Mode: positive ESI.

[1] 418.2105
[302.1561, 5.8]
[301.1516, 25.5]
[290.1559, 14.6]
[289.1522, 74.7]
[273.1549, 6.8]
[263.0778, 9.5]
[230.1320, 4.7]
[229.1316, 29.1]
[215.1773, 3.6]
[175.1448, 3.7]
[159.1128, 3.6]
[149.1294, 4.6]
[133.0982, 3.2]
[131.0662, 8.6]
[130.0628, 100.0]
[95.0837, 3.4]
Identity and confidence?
Likely formula C25H27N3O3 ([M+H]+, ion C25H28N3O3+). Observed at 322 s.
Annotated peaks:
- m/z 130.0628 C9H8N+
- m/z 229.1316 C14H17N2O+
- m/z 263.0778 C16H11N2O2+
- m/z 273.1549 C16H21N2O2+
- m/z 289.1522 C16H21N2O3+
- m/z 301.1516 C17H21N2O3+

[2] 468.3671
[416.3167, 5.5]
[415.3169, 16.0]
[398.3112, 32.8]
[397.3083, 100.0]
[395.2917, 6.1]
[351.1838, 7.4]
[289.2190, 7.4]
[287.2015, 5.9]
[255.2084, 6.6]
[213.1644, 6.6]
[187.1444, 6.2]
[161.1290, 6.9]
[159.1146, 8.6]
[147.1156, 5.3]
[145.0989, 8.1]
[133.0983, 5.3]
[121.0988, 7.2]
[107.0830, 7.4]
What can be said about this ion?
Ion formula C27H50NO5+; adduct and structure open. A better scan would help confirm this. Observed at 360 s.

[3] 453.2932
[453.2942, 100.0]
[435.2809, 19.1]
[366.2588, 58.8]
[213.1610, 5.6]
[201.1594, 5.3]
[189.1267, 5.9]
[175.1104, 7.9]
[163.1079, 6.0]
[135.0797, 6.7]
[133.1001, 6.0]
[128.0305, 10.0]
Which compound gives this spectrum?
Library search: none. Formula: undetermined. Neutral losses: H2O to 435.2809. By mass alone: 135.0797 C9H11O+, 133.1001 C10H13+. Observed at 385 s.

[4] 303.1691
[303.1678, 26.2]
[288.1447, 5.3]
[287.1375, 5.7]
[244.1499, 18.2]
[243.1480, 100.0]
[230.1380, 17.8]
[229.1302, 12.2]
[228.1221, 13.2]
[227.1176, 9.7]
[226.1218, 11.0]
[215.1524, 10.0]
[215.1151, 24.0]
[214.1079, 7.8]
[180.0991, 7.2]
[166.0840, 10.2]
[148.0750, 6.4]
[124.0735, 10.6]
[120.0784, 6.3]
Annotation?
Ion formula C17H23N2O3+; adduct and structure open. Observed at 287 s.

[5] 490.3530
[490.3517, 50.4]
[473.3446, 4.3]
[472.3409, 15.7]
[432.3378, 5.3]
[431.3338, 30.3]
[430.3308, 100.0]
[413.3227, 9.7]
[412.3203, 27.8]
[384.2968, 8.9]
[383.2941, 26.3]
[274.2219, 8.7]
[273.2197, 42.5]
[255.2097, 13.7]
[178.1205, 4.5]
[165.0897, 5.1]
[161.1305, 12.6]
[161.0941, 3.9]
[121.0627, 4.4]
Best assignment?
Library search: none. Formula: undetermined. Neutral losses: H2O to 472.3409, C2H4O2 to 430.3308. By mass alone: 161.1305 C12H17+. Observed at 278 s.

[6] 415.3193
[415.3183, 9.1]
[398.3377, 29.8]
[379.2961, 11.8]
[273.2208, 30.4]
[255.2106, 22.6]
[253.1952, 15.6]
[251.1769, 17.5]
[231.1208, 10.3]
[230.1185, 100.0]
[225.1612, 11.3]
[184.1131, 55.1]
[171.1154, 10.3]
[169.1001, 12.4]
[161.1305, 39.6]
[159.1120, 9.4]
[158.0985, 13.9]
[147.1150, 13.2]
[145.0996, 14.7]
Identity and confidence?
Best ion formula, uncertain: C27H43O3+. Much of the strong signal is not assigned to this ion. Observed at 299 s.

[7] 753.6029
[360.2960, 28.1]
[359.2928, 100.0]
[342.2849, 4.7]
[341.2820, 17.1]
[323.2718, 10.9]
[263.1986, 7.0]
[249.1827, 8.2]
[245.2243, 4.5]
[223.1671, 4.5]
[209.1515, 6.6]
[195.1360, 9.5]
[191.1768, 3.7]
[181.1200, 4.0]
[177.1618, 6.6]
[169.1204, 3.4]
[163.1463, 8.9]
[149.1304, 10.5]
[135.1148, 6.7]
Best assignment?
Ion formula C48H81O6+; adduct and structure open. Observed at 409 s.

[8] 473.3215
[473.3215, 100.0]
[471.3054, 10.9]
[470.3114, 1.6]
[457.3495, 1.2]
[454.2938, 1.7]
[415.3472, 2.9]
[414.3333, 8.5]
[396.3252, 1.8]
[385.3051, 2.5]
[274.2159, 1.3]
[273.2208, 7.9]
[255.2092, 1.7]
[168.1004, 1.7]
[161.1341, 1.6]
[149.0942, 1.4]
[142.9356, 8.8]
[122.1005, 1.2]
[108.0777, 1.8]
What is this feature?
Best ion formula, uncertain: C27H46NaO5+. This ion alone may not settle the call. Observed at 298 s.

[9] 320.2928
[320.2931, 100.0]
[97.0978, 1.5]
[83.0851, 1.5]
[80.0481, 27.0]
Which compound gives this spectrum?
Best ion formula, uncertain: C21H38NO+. Class: Pyridines and derivatives. Observed at 314 s.
Annotated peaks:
- m/z 80.0481 C5H6N+
- m/z 83.0851 C6H11+
- m/z 320.2931 precursor
Chance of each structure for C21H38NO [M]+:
- 16-pyridin-1-ium-1-ylhexadecan-1-ol, OCCCCCCCCCCCCCCCC[n+]1ccccc1 6%
- 1-pyridin-1-ium-1-ylhexadecan-3-ol, CCCCCCCCCCCCCC(O)CC[n+]1ccccc1 4%
- not listed 90%

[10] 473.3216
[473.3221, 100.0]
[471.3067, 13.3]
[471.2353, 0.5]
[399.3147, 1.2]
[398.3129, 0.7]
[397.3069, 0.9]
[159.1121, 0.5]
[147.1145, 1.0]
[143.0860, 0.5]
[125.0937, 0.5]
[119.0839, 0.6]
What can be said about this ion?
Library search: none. Tentative formulas, best first: C29H45O5+ (71% of fragment height). By mass alone: 147.1145 C11H15+. Observed at 358 s.

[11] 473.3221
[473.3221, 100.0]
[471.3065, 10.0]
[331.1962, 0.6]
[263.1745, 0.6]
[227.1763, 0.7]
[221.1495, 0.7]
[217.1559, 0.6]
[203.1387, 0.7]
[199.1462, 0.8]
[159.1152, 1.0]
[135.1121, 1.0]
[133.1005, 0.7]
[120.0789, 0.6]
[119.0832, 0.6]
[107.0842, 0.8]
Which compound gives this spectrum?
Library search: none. Formula: undetermined. By mass alone: 159.1152 C12H15+, 133.1005 C10H13+, 120.0789 C8H10N+, 107.0842 C8H11+. Observed at 360 s.

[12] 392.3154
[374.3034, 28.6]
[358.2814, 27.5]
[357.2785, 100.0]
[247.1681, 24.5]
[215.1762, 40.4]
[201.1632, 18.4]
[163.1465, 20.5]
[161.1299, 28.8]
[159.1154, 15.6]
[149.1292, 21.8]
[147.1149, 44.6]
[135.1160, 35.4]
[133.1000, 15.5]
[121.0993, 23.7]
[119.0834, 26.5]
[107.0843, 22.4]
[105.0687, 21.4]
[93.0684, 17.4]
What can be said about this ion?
Likely formula C24H41NO3 ([M+H]+, ion C24H42NO3+). A better scan would help confirm this. Observed at 288 s.
Annotated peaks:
- m/z 93.0684 C7H9+
- m/z 105.0687 C8H9+
- m/z 107.0843 C8H11+
- m/z 119.0834 C9H11+
- m/z 121.0993 C9H13+
- m/z 133.1000 C10H13+
- m/z 135.1160 C10H15+
- m/z 147.1149 C11H15+
- m/z 159.1154 C12H15+
- m/z 161.1299 C12H17+
- m/z 163.1465 C12H19+
- m/z 215.1762 C16H23+
Chance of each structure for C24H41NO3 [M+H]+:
- CC(CCC(=O)O)C1CCC2C3C(O)CC4CC(N)CCC4(C)C3CCC12C 11%
- CC(CCC(=O)O)C1CCC2C3CCC4CC(N)CCC4(C)C3CC(O)C12C 7%
- not listed 82%

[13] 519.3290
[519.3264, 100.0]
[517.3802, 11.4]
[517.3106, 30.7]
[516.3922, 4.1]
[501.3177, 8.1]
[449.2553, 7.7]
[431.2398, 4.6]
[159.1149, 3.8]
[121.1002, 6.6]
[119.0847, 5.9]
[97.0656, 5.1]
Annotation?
Best ion formula, uncertain: C30H47O7+. Observed at 349 s.

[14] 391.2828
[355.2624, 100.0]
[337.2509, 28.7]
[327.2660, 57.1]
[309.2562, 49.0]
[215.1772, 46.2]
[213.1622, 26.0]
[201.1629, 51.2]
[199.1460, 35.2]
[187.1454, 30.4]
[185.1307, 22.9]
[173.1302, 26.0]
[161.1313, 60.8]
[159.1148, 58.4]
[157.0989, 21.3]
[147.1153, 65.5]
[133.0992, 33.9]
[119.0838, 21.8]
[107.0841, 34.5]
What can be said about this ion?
Likely formula C24H38O4 ([M+H]+, ion C24H39O4+). Class: Steroids and steroid derivatives. Observed at 327 s.
Annotated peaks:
- m/z 107.0841 C8H11+
- m/z 119.0838 C9H11+
- m/z 133.0992 C10H13+
- m/z 147.1153 C11H15+
- m/z 157.0989 C12H13+
- m/z 159.1148 C12H15+
- m/z 161.1313 C12H17+
- m/z 173.1302 C13H17+
- m/z 185.1307 C14H17+
- m/z 187.1454 C14H19+
- m/z 199.1460 C15H19+
- m/z 213.1622 C16H21+
- m/z 215.1772 C16H23+
- m/z 327.2660 C23H35O+ (CH2O2 + H2O lost)
Chance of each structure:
- CC(CCC(=O)O)C1CCC2C3CC(=O)C4CC(O)CCC4(C)C3CCC12C as [M+H]+ 16%
- 3beta,7beta-Dihydroxychol-5-en-24-oic Acid, CC(CCC(=O)O)C1CCC2C3C(O)C=C4CC(O)CCC4(C)C3CCC12C as [M+H]+ 6%
- Muricholic acid, CC(CCC(=O)O)C1CCC2C3C(O)C(O)C4CC(O)CCC4(C)C3CCC12C as [M+H-H2O]+ 4%
- 12alpha-hydroxy-3-oxo-5beta-cholan-24-oate, CC(CCC(=O)O)C1CCC2C3CCC4CC(=O)CCC4(C)C3CC(O)C12C as [M+H]+ 4%
- not listed 70%

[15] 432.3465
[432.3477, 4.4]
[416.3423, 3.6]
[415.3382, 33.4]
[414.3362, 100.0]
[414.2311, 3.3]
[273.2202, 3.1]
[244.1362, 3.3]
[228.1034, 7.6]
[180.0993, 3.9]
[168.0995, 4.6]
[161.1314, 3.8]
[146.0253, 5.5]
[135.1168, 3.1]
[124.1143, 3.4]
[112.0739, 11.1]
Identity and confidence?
Ion formula C27H46NO3+; adduct and structure open. A better scan would help confirm this. Observed at 271 s.

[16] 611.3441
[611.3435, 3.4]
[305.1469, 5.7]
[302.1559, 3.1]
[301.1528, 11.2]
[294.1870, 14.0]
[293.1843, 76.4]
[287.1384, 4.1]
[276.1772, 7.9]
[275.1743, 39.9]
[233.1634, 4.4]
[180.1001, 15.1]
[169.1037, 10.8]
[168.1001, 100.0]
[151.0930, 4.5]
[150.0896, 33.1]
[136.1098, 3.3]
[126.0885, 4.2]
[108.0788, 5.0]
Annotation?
Best ion formula, uncertain: C33H47N4O7+. Class: Tetrapyrroles and derivatives. Observed at 285 s.
Annotated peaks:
- m/z 108.0788 C7H10N+
- m/z 150.0896 C9H12NO+
- m/z 168.1001 C9H14NO2+
- m/z 180.1001 C10H14NO2+
- m/z 233.1634 C14H21N2O+
- m/z 293.1843 C16H25N2O3+
- m/z 301.1528 C17H21N2O3+
- m/z 305.1469 C16H21N2O4+
- m/z 611.3435 precursor

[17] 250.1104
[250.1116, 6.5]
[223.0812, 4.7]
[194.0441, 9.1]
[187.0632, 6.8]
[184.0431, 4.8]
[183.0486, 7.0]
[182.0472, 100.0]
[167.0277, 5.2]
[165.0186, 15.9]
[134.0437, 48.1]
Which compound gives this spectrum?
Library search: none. Formula: undetermined. Neutral losses: C5H8 to 182.0472. Observed at 267 s.

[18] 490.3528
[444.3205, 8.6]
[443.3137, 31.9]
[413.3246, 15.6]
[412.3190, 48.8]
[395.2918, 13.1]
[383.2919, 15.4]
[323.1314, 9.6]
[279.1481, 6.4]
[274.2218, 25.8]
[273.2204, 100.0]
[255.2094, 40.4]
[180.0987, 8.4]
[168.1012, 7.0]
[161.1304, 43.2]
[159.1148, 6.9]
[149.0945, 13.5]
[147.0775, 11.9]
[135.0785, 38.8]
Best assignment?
Ion formula C29H48NO5+; adduct and structure open. A better scan would help confirm this. Observed at 269 s.

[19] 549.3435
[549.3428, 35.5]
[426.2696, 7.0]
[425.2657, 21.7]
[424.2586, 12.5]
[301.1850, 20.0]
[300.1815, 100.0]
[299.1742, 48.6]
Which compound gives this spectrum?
Likely formula C32H44N4O4 ([M+H]+, ion C32H45N4O4+). Class: Tetrapyrroles and derivatives. A better scan would help confirm this. Observed at 271 s.
Annotated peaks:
- m/z 299.1742 C23H23+
- m/z 300.1815 C18H24N2O2+•
- m/z 424.2586 C30H34NO+
- m/z 549.3428 precursor

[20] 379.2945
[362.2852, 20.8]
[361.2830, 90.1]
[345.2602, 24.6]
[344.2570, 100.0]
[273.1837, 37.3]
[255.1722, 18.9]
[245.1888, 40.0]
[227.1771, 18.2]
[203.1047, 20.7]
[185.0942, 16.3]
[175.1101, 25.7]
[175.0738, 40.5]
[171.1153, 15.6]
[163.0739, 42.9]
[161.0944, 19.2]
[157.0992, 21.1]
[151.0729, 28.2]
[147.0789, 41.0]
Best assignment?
Best ion formula, uncertain: C22H39N2O3+. Observed at 286 s.
Annotated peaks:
- m/z 147.0789 C10H11O+
- m/z 151.0729 C9H11O2+
- m/z 157.0992 C12H13+
- m/z 161.0944 C11H13O+
- m/z 163.0739 C10H11O2+
- m/z 171.1153 C13H15+
- m/z 175.0738 C11H11O2+
- m/z 175.1101 C12H15O+
- m/z 185.0942 C13H13O+
- m/z 203.1047 C13H15O2+
- m/z 361.2830 C22H37N2O2+ (H2O lost)

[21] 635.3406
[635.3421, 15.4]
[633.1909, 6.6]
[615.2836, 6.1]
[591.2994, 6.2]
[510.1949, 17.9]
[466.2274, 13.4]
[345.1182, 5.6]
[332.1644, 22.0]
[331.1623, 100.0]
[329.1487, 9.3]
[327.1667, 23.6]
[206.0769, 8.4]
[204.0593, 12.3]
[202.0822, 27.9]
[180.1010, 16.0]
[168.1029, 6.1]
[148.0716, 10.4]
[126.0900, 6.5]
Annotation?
Likely formula C33H48N4O7 ([M+Na]+, ion C33H48N4NaO7+). Class: Tetrapyrroles and derivatives. This ion alone may not settle the call. Observed at 274 s.
Annotated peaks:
- m/z 126.0900 C7H12NO+
- m/z 148.0716 C7H11NNaO+
- m/z 202.0822 C10H13NNaO2+
- m/z 204.0593 C6H10N3O5+
- m/z 206.0769 C9H13NNaO3+
- m/z 591.2994 C32H44N2NaO7+ (CH4N2 lost)

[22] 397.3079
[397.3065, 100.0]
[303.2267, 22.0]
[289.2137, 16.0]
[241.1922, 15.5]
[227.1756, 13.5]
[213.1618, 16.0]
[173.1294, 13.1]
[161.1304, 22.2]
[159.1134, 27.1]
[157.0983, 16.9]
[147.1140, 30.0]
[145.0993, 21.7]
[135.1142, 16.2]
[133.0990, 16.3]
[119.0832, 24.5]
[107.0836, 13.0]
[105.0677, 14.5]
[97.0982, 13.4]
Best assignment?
Ion formula C27H41O2+; adduct and structure open. Class: Steroids and steroid derivatives. Observed at 360 s.
Annotated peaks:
- m/z 105.0677 C8H9+
- m/z 107.0836 C8H11+
- m/z 119.0832 C9H11+
- m/z 133.0990 C10H13+
- m/z 135.1142 C10H15+
- m/z 145.0993 C11H13+
- m/z 157.0983 C12H13+
- m/z 161.1304 C12H17+
- m/z 173.1294 C13H17+
- m/z 213.1618 C16H21+
- m/z 227.1756 C17H23+
- m/z 241.1922 C18H25+
- m/z 289.2137 C19H29O2+
- m/z 303.2267 C20H31O2+ (C7H10 lost)
- m/z 397.3065 precursor
Chance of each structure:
- 3beta,7alpha-Dihydroxy-5-cholestenoate, CC(CCCC(C)C1CCC2C3C(O)C=C4CC(O)CCC4(C)C3CCC12C)C(=O)O as [M+H-2H2O]+ 22%
- CC(CCCC(C)C1CCC2C3C=CC4=CC(O)CCC4(C)C3CCC12C)C(=O)O as [M+H-H2O]+ 4%
- 3beta,4beta-dihydroxycholest-5-en-26-oate, CC(CCCC(C)C1CCC2C3CC=C4C(O)C(O)CCC4(C)C3CCC12C)C(=O)O as [M+H-2H2O]+ 4%
- not listed 70%

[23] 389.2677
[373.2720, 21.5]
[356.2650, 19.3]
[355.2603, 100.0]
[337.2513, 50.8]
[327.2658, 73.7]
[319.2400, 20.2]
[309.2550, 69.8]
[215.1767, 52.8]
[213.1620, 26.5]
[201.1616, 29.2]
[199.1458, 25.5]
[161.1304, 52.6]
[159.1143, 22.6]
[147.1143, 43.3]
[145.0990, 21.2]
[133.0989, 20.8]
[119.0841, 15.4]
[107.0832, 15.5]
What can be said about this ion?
Ion formula C24H37O4+; adduct and structure open. Class: Steroids and steroid derivatives. Observed at 324 s.
Annotated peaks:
- m/z 119.0841 C9H11+
- m/z 133.0989 C10H13+
- m/z 145.0990 C11H13+
- m/z 147.1143 C11H15+
- m/z 159.1143 C12H15+
- m/z 161.1304 C12H17+
- m/z 199.1458 C15H19+
- m/z 201.1616 C15H21+
- m/z 213.1620 C16H21+
- m/z 215.1767 C16H23+
- m/z 309.2550 C23H33+ (CH4O4 lost)
- m/z 327.2658 C23H35O+ (CH2O3 lost)
Chance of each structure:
- 3,12-Diketocholanic acid, CC(CCC(=O)O)C1CCC2C3CCC4CC(=O)CCC4(C)C3CC(=O)C12C as [M+H]+ 6%
- 3-alpha-7-beta-12-keto, CC(CCC(=O)O)C1CCC2C3C(O)CC4CC(O)CCC4(C)C3CC(=O)C12C as [M+H-H2O]+ 5%
- not listed 89%

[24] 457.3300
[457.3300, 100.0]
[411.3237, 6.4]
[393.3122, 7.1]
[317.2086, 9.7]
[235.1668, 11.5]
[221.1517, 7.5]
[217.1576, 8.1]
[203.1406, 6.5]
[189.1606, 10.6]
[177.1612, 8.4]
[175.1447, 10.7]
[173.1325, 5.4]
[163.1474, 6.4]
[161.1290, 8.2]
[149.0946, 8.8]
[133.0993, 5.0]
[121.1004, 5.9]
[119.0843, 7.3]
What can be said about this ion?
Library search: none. Formula: undetermined. Neutral losses: CH2O2 to 411.3237, CH2O2 + H2O to 393.3122. By mass alone: 149.0946 C10H13O+, 133.0993 C10H13+, 121.1004 C9H13+, 119.0843 C9H11+. Observed at 390 s.

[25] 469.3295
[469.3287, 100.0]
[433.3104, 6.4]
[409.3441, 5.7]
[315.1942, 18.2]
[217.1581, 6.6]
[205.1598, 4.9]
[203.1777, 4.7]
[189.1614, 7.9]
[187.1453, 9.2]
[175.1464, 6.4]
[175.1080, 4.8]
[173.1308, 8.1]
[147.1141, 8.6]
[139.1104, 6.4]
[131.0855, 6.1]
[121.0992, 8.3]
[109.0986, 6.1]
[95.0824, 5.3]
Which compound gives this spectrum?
Ion formula C30H45O4+; adduct and structure open. Observed at 398 s.

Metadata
Source: Homo sapiens
MS platform: maXis
Preparation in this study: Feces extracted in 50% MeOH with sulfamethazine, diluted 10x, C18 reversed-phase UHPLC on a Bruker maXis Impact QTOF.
Run details: clinical group: HIV infection with opioid and methamphetamine addiction; treatment: no buffer; method: C18 RP-UHPLC, Bruker maXis Impact; extract: 50% methanol; material: feces
Project: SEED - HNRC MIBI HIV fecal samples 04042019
